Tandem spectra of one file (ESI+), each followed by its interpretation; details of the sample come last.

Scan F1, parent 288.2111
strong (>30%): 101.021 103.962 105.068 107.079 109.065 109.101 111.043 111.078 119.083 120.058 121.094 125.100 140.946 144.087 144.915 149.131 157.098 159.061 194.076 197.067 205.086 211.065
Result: No formula scored well. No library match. Retention 1940 s.

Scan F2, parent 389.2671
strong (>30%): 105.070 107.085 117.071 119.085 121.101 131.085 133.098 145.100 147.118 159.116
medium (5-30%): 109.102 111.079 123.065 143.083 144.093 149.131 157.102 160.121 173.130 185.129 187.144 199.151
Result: Low-mass fragments fit 121.101 C9H13+, 119.085 C9H11+, 109.102 C8H13+, 105.070 C8H9+. No formula scored well. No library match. Retention 1943 s.

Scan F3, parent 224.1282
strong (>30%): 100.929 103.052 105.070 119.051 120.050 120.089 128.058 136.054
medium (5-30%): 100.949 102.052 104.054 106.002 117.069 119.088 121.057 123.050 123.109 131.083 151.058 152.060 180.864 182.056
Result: Ion formula probably C12H18NO3+. Some main peaks are unassigned, so the spectrum may be mixed. Retention 1944 s.

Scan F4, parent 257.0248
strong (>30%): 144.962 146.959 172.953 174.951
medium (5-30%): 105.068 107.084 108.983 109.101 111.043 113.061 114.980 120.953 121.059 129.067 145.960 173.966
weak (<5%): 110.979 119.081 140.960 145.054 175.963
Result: Likely inorganic or metal-containing ion. Estimated probability 0.80. Retention 1947 s.

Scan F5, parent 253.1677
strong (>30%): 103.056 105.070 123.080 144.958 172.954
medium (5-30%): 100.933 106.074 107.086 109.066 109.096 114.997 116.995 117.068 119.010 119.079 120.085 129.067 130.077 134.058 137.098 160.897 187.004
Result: Low-mass fragments fit 107.086 C8H11+, 105.070 C8H9+. No formula scored well. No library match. Retention 1948 s.

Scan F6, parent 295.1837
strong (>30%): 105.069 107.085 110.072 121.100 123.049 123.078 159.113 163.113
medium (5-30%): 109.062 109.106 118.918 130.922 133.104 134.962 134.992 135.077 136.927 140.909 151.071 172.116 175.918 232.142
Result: Low-mass fragments fit 107.085 C8H11+. No formula scored well. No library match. Retention 1949 s.

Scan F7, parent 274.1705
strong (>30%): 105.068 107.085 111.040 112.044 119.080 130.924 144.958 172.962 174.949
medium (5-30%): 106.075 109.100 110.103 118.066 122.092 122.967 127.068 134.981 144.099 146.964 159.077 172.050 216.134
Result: No formula scored well. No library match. Retention 1950 s.

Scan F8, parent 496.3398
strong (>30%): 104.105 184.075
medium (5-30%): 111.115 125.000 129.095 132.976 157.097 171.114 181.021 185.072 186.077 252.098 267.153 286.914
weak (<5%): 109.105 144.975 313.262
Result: Ion formula C24H51NO7P+; adduct and structure open. Retention 1952 s.

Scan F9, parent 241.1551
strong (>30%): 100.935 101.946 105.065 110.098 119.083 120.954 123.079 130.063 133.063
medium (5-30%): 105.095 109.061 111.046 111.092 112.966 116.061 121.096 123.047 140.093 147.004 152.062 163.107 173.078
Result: Ion formula C12H21N2O3+; adduct and structure open. A better scan would help confirm this. Some main peaks are unassigned, so the spectrum may be mixed. Retention 1955 s.

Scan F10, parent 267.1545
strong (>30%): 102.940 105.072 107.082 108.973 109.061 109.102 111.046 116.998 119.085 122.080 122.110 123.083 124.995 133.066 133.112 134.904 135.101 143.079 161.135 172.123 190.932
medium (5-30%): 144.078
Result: No formula scored well. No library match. Retention 1956 s.

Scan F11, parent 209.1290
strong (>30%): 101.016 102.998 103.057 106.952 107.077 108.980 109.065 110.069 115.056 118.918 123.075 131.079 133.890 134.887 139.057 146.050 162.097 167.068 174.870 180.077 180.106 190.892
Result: Low-mass fragments fit 109.065 C7H9O+. No formula scored well. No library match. Retention 1958 s.

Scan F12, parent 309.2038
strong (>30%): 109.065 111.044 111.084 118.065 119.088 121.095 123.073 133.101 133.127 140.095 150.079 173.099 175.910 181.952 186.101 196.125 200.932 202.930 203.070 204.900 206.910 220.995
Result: Low-mass fragments fit 118.065 C8H8N+, 109.065 C7H9O+. No formula scored well. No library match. Retention 1959 s.

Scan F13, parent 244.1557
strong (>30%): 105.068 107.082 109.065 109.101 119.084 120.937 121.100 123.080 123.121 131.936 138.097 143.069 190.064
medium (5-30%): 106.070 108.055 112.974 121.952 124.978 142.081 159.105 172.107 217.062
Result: Low-mass fragments fit 109.101 C8H13+, 109.065 C7H9O+, 107.082 C3H11N2O2+. No formula scored well. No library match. Retention 1961 s.

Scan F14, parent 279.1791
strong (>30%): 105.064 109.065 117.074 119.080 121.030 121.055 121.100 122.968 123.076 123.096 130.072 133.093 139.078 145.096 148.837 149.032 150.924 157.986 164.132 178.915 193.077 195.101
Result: Low-mass fragments fit 109.065 C7H9O+. No formula scored well. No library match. Retention 1962 s.

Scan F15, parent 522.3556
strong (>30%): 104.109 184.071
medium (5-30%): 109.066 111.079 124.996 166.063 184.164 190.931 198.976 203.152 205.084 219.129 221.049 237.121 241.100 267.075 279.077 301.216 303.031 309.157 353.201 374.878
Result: Ion formula C26H53NO7P+; adduct and structure open. Retention 1967 s.

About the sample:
Listed for the study as a whole: rat, mouse
MS platform: 6530 QTOF/MS
Preparation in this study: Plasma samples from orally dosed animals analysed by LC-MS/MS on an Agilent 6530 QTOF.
Sample metadata: material: plasma; time: 2 h
Data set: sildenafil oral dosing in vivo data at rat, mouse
